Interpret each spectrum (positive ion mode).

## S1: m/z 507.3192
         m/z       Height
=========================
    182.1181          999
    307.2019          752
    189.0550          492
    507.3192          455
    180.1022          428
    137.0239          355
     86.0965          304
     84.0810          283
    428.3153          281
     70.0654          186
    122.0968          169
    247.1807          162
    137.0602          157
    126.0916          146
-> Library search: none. No confident formula. Low-mass fragments fit 137.0602 C8H9O2+, 126.0916 C7H12NO+, 122.0968 C8H12N+, 86.0965 C5H12N+, 84.0810 C5H10N+, 70.0654 C4H8N+. Possible markers: 86.0965 (leucine or isoleucine immonium), 84.0810 (lysine or pipecolate immonium), 70.0654 (proline immonium). It comes off at 2.9 min.

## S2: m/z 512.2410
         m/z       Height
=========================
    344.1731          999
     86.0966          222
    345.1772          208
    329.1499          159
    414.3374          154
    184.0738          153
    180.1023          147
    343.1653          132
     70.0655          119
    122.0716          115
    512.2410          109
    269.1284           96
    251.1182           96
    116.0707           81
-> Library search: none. No confident formula. Low-mass fragments fit 122.0716 C6H8N3+, 116.0707 C5H10NO2+, 86.0966 C5H12N+, 70.0655 C4H8N+. It comes off at 3.0 min.

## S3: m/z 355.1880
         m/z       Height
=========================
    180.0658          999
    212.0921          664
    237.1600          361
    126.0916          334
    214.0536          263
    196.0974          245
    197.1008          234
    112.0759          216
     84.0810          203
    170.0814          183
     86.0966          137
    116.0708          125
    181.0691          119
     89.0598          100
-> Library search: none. Tentative formulas, best first: C17H27N2O6+ 0.51. If right, neutral C17H26N2O6, [M+H]+. If C17H27N2O6+: fragment formulas: 237.1600 C13H21N2O2+, 212.0921 C10H14NO4+, 196.0974 C10H14NO3+, 180.0658 C9H10NO3+, 170.0814 C8H12NO3+, 126.0916 C7H12NO+, 116.0708 C5H10NO2+, 112.0759 C6H10NO+, 89.0598 C4H9O2+, 86.0966 C5H12N+, 84.0810 C5H10N+. It comes off at 3.0 min.

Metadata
Sample origin: Homo sapiens
Acquired on: Q Exactive
Study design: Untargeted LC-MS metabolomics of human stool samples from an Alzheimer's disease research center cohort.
Material: stool
Study: U19 Stanford ADRC Samples
Tags: metabolomics, stool samples
Accession: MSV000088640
